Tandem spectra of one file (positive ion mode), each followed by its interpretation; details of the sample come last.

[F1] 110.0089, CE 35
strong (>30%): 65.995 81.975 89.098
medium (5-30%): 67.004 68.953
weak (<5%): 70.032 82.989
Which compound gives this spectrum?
Likely inorganic or metal-containing ion. A better scan would help confirm this. Estimated probability 0.78. tR 5.0 min.

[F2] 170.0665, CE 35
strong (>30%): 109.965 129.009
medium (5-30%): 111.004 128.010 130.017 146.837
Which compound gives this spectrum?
Reads as magnesium adduct ion (MgC7H11N2Na+). A better scan would help confirm this. Estimated probability 0.72. tR 5.0 min.

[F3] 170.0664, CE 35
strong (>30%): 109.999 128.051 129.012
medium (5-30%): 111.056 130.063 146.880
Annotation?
Reads as magnesium adduct ion (MgC7H11N2Na+). A better scan would help confirm this. Estimated probability 0.72. tR 5.0 min.

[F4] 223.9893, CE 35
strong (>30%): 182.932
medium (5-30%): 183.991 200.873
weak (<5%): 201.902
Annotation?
Likely inorganic or metal-containing ion. Estimated probability 0.80. tR 5.0 min.

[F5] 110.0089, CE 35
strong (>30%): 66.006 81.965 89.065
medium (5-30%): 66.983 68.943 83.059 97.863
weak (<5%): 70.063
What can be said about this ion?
Likely inorganic or metal-containing ion. A better scan would help confirm this. Estimated probability 0.78. tR 5.0 min.

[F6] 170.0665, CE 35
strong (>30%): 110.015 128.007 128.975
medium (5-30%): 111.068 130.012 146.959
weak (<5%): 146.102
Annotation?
Reads as magnesium adduct ion (MgC7H11N2Na+). A better scan would help confirm this. Estimated probability 0.72. tR 5.0 min.

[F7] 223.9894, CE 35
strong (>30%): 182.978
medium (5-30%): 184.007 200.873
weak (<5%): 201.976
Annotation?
Likely inorganic or metal-containing ion. Estimated probability 0.80. tR 5.0 min.

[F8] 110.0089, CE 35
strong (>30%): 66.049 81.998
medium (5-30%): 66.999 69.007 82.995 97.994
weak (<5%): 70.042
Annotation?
Likely inorganic or metal-containing ion. A better scan would help confirm this. Estimated probability 0.78. tR 5.0 min.

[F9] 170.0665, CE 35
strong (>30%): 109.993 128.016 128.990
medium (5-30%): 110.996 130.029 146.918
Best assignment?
Reads as magnesium adduct ion (MgC7H11N2Na+). A better scan would help confirm this. Estimated probability 0.72. tR 5.0 min.

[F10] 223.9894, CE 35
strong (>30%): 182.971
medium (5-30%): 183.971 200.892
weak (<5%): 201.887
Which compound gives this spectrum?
Likely inorganic or metal-containing ion. Estimated probability 0.65. tR 5.0 min.

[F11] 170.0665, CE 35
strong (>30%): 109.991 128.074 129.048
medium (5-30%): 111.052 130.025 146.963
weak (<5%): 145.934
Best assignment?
Reads as magnesium adduct ion (MgC7H11N2Na+). A better scan would help confirm this. Estimated probability 0.72. tR 5.1 min.

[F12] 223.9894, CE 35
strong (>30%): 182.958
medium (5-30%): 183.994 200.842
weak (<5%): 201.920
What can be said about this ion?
Likely inorganic or metal-containing ion. A better scan would help confirm this. Estimated probability 0.78. tR 5.1 min.

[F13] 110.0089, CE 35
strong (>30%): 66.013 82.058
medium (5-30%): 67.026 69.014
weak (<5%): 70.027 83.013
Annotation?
Likely inorganic or metal-containing ion. A better scan would help confirm this. Estimated probability 0.78. tR 5.1 min.

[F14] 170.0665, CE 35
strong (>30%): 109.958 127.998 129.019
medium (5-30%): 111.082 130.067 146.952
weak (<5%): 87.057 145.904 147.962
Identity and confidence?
Reads as magnesium adduct ion (MgC7H11N2Na+). A better scan would help confirm this. Estimated probability 0.72. tR 5.1 min.

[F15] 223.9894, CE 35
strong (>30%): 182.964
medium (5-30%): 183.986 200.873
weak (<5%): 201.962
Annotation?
Likely inorganic or metal-containing ion. Estimated probability 0.65. tR 5.1 min.

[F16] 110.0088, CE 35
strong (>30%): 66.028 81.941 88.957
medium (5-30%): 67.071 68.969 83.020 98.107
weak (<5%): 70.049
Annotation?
Likely inorganic or metal-containing ion. A better scan would help confirm this. Estimated probability 0.78. tR 5.1 min.

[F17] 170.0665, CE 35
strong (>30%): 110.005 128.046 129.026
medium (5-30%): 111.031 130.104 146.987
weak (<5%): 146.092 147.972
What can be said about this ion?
Reads as magnesium adduct ion (MgC7H11N2Na+). A better scan would help confirm this. Estimated probability 0.72. tR 5.1 min.

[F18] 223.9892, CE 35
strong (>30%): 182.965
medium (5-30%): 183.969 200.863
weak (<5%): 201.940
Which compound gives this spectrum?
Likely inorganic or metal-containing ion. A better scan would help confirm this. Estimated probability 0.78. tR 5.1 min.

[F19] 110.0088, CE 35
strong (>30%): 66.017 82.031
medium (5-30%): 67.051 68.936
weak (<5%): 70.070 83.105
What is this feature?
Likely inorganic or metal-containing ion. A better scan would help confirm this. Estimated probability 0.78. tR 5.1 min.

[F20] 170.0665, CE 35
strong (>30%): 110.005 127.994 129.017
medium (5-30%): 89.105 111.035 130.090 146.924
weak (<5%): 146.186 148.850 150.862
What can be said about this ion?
Reads as magnesium adduct ion (MgC6H12NO3+). Estimated probability 0.63. tR 5.1 min.

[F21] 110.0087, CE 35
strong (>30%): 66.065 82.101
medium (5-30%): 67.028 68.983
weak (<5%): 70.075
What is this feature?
Likely inorganic or metal-containing ion. A better scan would help confirm this. Estimated probability 0.76. tR 5.2 min.

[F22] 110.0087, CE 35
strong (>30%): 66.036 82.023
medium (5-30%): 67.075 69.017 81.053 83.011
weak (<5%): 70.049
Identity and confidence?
Likely inorganic or metal-containing ion. A better scan would help confirm this. Estimated probability 0.77. tR 5.2 min.

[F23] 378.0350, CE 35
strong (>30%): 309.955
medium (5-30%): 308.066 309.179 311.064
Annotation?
Likely inorganic or metal-containing ion. A better scan would help confirm this. Estimated probability 0.78. tR 5.2 min.

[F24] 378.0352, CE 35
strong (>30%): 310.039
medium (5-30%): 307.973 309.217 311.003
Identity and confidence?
Likely inorganic or metal-containing ion. A better scan would help confirm this. Estimated probability 0.78. tR 5.2 min.

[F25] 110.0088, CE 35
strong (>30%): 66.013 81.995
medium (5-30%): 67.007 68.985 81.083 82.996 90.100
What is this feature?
Likely inorganic or metal-containing ion. A better scan would help confirm this. Estimated probability 0.77. tR 5.2 min.

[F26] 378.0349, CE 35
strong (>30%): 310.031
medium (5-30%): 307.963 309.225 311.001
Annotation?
Likely inorganic or metal-containing ion. A better scan would help confirm this. Estimated probability 0.78. tR 5.3 min.

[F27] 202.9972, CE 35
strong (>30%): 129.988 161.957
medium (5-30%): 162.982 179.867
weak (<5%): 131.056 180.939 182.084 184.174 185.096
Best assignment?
Likely inorganic or metal-containing ion. Estimated probability 0.65. tR 5.3 min.

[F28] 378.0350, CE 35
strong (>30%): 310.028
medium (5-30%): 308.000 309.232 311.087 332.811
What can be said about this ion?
Likely inorganic or metal-containing ion. A better scan would help confirm this. Estimated probability 0.78. tR 5.3 min.

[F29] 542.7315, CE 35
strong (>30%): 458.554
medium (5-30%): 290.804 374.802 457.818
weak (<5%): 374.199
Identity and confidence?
Likely inorganic or metal-containing ion. Estimated probability 0.65. tR 5.5 min.

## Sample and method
Listed for the study as a whole: Jatropha curcas, blank sample
Instrument: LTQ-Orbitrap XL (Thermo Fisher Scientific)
Run details: isolate: KDRI2022_SE15_JC0002; organism: Jatropha curcas; tissue: fruit
Project: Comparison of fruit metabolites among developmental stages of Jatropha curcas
